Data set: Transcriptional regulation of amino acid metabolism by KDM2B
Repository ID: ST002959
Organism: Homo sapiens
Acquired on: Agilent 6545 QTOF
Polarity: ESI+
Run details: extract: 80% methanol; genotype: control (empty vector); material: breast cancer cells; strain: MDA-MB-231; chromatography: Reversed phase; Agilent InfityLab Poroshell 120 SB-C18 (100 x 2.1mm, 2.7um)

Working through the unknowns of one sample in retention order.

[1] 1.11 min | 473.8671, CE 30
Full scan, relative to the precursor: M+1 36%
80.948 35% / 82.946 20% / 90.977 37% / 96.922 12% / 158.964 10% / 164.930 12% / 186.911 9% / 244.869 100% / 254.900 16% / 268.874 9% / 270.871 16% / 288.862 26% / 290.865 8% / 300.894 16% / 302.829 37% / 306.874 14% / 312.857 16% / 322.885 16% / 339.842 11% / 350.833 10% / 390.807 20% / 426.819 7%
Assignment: Reads as inorganic or metal-containing ion.

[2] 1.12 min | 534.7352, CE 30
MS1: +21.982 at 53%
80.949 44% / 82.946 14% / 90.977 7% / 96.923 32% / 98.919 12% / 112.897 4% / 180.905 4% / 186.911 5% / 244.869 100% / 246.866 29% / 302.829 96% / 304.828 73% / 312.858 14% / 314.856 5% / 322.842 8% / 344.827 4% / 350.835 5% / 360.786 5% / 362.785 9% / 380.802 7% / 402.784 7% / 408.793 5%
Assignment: Reads as inorganic or metal-containing ion.

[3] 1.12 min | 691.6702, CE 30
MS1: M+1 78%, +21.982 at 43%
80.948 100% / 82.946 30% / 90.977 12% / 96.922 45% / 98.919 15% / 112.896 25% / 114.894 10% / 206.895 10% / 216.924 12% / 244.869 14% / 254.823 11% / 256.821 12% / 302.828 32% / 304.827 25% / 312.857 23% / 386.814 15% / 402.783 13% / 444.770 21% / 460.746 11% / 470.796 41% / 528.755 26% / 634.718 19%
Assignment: Reads as inorganic or metal-containing ion.

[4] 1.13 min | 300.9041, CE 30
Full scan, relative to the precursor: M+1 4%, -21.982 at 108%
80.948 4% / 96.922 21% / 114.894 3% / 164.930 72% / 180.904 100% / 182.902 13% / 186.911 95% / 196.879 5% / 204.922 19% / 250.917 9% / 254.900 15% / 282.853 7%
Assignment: Reads as inorganic or metal-containing ion.

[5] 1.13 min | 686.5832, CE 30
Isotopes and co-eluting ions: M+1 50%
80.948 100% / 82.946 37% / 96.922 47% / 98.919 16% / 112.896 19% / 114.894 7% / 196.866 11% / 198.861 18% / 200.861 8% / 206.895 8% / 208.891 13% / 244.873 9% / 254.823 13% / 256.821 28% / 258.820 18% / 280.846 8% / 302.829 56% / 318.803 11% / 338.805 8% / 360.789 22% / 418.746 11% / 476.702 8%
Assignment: Reads as inorganic or metal-containing ion.

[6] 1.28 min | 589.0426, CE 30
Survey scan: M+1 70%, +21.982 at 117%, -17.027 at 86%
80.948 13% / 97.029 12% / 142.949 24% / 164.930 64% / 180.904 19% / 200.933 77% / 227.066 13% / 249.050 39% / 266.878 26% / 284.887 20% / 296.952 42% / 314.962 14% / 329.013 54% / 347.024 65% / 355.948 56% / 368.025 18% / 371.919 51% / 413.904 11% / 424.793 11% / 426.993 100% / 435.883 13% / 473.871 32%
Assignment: Precursor loses C6H10O5 to 426.993. By mass alone: 97.029 C5H5O2+. No confident formula. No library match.

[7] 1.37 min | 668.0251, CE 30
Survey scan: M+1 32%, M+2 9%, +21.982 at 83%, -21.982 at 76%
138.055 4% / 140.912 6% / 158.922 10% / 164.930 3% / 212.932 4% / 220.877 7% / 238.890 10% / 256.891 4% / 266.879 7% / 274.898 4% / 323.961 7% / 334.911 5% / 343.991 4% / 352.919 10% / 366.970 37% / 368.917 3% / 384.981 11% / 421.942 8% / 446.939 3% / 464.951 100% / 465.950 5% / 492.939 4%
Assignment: Reads as inorganic or metal-containing ion.

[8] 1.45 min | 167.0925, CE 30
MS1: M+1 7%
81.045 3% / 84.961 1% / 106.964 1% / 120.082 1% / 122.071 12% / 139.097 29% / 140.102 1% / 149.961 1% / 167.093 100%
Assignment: Precursor loses CO to 139.097, CH3NO to 122.071. Ion formula probably C7H11N4O+. This spectrum alone may not be enough to confirm it.
Chance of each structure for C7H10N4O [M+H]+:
- 4-amino-5-formamidomethyl-2-methylpyrimidine, Cc1ncc(CNC=O)c(N)n1, p=0.34
- not listed, p=0.66

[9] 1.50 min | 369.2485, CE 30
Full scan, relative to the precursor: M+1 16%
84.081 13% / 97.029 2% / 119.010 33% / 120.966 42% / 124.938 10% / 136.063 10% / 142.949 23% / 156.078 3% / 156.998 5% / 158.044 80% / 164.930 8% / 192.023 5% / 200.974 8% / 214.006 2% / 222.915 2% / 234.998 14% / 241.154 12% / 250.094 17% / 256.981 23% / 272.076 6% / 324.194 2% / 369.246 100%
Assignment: By mass alone: 136.063 C5H6N5+, 84.081 C5H10N+. Possible markers: 84.081 (lysine or pipecolate immonium). No confident formula. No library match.

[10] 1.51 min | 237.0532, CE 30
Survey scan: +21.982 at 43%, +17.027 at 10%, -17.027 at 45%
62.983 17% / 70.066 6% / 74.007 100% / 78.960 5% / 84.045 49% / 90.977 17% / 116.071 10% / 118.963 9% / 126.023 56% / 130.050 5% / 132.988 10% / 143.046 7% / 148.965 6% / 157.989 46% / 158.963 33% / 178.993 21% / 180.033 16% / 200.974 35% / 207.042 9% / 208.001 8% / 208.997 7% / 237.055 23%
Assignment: Main product ions: 180.033 C5H10NO4S+, 126.023 C2H8NO3S+, 84.045 C4H6NO+, 74.007 C2H4NS+. Ion formula probably C7H13N2O5S+.
Chance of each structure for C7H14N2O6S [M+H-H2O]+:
- Glutaurine, NC(CCC(=O)NCCS(=O)(=O)O)C(=O)O, p=0.30
- not listed, p=0.70

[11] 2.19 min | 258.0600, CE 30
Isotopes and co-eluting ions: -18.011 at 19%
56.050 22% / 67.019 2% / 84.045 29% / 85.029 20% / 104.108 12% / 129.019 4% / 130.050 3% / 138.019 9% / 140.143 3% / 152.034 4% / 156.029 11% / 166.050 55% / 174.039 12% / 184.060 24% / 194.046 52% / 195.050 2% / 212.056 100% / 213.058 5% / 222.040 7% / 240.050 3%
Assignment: Precursor loses CH2O2 to 212.056, CH2O2 + H2O to 194.046, C2H2O3 to 184.060. Main product ions: 212.056 C9H10NO5+, 194.046 C9H8NO4+, 166.050 C8H8NO3+, 85.029 C4H5O2+, 84.045 C4H6NO+, 56.050 C3H6N+. C10H12NO7+; most likely C10H11NO7 as [M+H]+. No structure assigned. Likely class: Carboxylic acids and derivatives.

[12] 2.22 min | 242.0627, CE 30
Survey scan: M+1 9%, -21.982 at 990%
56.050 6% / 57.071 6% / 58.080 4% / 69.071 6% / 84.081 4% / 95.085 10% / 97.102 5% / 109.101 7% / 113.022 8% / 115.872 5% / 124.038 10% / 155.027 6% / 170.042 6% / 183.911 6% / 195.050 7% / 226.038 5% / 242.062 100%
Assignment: Precursor loses C5H7NO3 to 113.022. Ion formula probably C8H13NNaO6+.

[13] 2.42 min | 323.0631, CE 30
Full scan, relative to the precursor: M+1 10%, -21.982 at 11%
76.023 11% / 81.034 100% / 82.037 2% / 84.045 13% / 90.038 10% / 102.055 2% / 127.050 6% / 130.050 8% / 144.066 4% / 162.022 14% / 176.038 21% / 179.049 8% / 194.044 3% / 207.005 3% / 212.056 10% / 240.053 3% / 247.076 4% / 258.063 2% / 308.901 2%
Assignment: Tentatively Thymidine 5'-monophosphate, Cc1cn(C2CC(O)C(COP(=O)(O)O)O2)c(=O)nc1O or a related isomer (C10H15N2O8P, [M+H]+). Likely class: Pyrimidine nucleotides.
Chance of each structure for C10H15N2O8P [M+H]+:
- Thymidine 5'-monophosphate, Cc1cn(C2CC(O)C(COP(=O)(O)O)O2)c(=O)nc1O, p=0.17
- not listed, p=0.83

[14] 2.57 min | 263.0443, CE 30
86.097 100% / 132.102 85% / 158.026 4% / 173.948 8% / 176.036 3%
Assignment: No confident formula. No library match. The spectrum may be mixed.

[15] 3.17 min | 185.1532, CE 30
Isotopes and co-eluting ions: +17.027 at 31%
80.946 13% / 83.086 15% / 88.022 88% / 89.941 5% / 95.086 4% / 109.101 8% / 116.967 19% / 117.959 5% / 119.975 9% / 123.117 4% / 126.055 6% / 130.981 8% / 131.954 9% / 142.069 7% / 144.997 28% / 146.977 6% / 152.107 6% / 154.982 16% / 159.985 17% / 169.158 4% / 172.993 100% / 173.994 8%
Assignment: Assigned ions: 123.117 C9H15+, 109.101 C8H13+, 95.086 C7H11+, 83.086 C6H11+. Ion formula probably C11H21O2+. Much of the strong signal is not assigned to this ion.

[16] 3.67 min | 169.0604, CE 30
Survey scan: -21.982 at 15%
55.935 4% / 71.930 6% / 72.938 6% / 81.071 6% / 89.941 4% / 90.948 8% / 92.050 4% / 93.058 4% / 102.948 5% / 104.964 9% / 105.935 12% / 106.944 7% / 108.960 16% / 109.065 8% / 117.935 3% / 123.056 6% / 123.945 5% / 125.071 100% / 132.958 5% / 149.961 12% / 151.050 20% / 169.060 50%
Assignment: Precursor loses H2O to 151.050, CO2 to 125.071. C7H9N2O3+; most likely C7H8N2O3 as [M+H]+. No structure assigned.

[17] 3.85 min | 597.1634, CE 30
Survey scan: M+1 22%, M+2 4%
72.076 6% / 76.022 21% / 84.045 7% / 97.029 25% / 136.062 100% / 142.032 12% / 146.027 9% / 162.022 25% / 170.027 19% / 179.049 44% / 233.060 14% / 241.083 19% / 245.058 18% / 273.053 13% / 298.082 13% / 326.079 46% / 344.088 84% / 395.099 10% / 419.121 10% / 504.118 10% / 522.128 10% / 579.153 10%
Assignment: By mass alone: 136.062 C5H6N5+, 97.029 C5H5O2+. Possible markers: 136.062 (protonated adenine). Candidate ion formulas, none certain: C27H24F3N8O3S+ 0.50; C21H26FN10O8S+ 0.50. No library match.

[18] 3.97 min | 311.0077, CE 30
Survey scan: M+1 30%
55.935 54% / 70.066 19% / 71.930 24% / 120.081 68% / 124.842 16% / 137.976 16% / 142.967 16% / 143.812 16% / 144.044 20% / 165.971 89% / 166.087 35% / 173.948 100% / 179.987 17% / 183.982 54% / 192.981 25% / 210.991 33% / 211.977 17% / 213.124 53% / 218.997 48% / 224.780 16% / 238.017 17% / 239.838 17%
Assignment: No confident formula. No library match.

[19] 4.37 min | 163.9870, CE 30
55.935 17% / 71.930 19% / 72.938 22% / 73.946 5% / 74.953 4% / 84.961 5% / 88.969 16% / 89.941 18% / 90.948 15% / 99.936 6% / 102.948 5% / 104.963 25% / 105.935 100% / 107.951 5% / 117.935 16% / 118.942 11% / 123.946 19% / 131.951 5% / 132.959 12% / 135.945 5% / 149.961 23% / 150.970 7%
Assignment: Reads as inorganic or metal-containing ion.

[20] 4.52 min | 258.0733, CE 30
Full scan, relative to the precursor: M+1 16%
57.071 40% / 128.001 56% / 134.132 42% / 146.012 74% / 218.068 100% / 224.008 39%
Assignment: Ion formula C9H17KNO5+; adduct and structure open. Another ion of the same compound would help confirm this. Much of the strong signal is not assigned to this ion.

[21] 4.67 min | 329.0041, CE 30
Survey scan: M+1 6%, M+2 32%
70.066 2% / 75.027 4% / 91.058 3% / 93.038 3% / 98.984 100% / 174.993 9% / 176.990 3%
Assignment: Candidate ion formulas, none certain: C6H11N4O8P2+ 0.14; C7H11ClN4O7P+ 0.11. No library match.

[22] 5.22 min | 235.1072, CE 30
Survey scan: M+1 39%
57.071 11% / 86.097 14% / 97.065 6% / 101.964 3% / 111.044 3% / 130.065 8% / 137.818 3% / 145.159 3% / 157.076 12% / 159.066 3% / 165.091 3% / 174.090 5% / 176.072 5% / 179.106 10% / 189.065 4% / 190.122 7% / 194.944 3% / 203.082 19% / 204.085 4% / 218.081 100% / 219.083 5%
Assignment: Precursor loses NH3 to 218.081, CH4O to 203.082. By mass alone: 97.065 C6H9O+, 86.097 C5H12N+, 57.071 C4H9+. No confident formula. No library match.
